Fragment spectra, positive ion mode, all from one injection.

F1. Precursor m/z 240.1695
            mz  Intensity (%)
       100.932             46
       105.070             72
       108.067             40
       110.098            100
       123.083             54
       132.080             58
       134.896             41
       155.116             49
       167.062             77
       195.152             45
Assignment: Low-mass fragments fit 105.070 C8H9+. Observed at 613 s.

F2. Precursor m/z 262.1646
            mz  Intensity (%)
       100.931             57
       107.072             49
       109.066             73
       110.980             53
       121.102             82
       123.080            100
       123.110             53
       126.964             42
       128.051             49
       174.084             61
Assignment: No confident match or formula. Observed at 617 s.

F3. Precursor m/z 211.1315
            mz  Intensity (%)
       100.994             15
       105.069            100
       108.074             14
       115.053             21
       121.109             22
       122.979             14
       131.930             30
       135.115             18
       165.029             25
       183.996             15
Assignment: Not annotated. Observed at 624 s.

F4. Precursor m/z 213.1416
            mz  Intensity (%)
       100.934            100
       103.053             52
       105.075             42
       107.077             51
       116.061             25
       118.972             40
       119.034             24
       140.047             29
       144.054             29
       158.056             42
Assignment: The ion at 107.077 would be the monomer if this is a proton-bound dimer. Observed at 627 s.

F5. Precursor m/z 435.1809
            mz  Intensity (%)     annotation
       166.098             10    C8H12N3O+
       241.098             10  C14H13N2O2+
       254.080             24
       255.080              9
       283.123            100 C12H19N4O2S+
       284.125             17
       285.132             15
       299.105             10
       311.154             25 C14H23N4O2S+
       312.150             14 C15H24N2O3S+•
Assignment: Likely formula C19H26N6O4S ([M+H]+, ion C19H27N6O4S+). Observed at 628 s.
Chance of each structure for C19H26N6O4S [M+H]+: CCCc1nc(C)c2c(=O)[nH]c(-c3cc(S(=O)(=O)NCCN)ccc3OCC)nn12: 0.31; not listed: 0.69

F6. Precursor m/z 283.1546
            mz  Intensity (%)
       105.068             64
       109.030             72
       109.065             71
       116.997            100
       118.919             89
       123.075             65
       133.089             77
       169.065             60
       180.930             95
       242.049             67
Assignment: Low-mass fragments fit 109.065 C7H9O+. Observed at 631 s.

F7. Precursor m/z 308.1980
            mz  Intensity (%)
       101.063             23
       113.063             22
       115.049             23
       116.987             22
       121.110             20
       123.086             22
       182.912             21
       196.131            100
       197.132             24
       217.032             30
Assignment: No annotation. Observed at 633 s.

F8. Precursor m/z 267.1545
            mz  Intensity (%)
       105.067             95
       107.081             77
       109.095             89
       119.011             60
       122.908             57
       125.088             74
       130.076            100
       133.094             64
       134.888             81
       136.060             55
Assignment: No annotation. Observed at 634 s.

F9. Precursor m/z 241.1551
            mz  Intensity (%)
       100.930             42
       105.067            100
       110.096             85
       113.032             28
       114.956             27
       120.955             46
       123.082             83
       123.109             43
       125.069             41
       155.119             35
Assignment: Tentative composition C12H21N2O3+. A better scan would help confirm this. Much of the strong signal is not assigned to this ion. Observed at 635 s.

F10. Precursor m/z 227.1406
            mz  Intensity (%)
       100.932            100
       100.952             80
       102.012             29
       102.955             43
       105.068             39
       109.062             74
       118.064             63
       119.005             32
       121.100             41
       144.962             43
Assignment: Not annotated. Observed at 636 s.

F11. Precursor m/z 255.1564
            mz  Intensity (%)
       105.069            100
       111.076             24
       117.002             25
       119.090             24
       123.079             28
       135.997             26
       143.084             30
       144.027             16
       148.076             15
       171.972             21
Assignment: No annotation. Observed at 638 s.

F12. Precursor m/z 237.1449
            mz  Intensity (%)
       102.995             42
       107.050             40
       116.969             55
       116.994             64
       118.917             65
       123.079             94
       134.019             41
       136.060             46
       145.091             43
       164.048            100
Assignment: Unassigned. Observed at 640 s.

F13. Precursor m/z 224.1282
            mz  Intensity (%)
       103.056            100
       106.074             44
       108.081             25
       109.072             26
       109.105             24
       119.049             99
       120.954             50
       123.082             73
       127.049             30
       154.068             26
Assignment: Tentative composition C12H18NO3+. Much of the strong signal is not assigned to this ion. Observed at 642 s.

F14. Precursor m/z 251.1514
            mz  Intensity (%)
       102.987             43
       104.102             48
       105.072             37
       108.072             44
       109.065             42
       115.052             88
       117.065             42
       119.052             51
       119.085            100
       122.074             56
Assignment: Unknown. Observed at 644 s.

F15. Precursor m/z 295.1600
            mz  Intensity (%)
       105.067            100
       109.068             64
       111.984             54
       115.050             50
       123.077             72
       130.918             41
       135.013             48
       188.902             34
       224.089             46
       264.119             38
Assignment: Precursor loses CH5N to 264.119. Observed at 645 s.

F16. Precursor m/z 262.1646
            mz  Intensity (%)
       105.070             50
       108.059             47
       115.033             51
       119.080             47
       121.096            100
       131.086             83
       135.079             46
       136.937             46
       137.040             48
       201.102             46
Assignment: Not annotated. Observed at 646 s.

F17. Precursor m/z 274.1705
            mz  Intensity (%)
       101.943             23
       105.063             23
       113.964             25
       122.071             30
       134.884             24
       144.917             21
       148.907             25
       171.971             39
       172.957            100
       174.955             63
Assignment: No annotation. Observed at 649 s.

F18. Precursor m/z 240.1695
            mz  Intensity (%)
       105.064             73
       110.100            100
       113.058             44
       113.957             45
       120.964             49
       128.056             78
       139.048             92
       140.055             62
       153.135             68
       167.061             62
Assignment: Unknown. Observed at 652 s.

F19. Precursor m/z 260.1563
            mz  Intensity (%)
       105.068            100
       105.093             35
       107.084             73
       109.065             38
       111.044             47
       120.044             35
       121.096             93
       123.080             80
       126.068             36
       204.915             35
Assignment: No annotation. Observed at 653 s.

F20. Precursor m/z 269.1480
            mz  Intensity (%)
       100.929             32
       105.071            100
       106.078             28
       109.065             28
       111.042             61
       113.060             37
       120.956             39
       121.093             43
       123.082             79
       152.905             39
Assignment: Low-mass fragments fit 113.060 C6H9O2+, 109.065 C7H9O+. Observed at 662 s.

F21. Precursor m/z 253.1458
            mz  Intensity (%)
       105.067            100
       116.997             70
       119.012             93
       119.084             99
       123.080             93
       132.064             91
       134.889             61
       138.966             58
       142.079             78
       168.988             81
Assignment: No annotation. Observed at 663 s.

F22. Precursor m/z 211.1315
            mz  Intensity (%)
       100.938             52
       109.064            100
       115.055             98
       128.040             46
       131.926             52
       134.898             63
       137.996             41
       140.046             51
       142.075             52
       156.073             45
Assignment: Low-mass fragments fit 140.046 C5H6N3O2+. Observed at 665 s.

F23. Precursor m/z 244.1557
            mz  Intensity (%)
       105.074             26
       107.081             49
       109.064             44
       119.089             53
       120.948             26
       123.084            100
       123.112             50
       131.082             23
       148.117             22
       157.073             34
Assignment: No annotation. Observed at 666 s.

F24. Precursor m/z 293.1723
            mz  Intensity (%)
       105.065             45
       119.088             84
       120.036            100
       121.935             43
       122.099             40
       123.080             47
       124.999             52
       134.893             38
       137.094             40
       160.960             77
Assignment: Unknown. Observed at 667 s.

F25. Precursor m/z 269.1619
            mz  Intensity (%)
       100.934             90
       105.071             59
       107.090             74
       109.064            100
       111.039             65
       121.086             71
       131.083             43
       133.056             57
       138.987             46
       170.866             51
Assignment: Low-mass fragments fit 121.086 C5H13O3+. Observed at 675 s.

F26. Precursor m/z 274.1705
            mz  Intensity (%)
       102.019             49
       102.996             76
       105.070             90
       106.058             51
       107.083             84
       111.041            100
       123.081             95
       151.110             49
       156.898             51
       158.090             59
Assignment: No annotation. Observed at 676 s.

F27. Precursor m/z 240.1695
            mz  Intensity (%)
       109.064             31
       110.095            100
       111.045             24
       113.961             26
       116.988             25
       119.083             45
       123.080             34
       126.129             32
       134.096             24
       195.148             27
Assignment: Precursor loses CH3NO to 195.148. Low-mass fragments fit 134.096 C9H12N+. Observed at 680 s.

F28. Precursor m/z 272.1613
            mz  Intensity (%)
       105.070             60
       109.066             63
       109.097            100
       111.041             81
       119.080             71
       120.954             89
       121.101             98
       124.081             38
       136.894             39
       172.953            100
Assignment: Low-mass fragments fit 121.101 C9H13+, 105.070 C8H9+. Observed at 681 s.

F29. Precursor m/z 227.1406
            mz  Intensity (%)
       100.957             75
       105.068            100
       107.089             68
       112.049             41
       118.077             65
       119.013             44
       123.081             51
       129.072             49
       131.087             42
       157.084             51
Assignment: No confident match or formula. Observed at 682 s.

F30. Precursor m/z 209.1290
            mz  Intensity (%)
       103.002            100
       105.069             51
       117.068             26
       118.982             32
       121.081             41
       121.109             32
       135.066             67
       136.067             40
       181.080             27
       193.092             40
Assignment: Tentative composition C11H17N2O2+. A better scan would help confirm this. Much of the strong signal is not assigned to this ion. Observed at 683 s.

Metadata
Listed for the study as a whole: rat, mouse
MS platform: 6530 QTOF/MS
Preparation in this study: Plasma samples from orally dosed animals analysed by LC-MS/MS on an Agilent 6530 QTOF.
Time: 2 h
Material: plasma
Project: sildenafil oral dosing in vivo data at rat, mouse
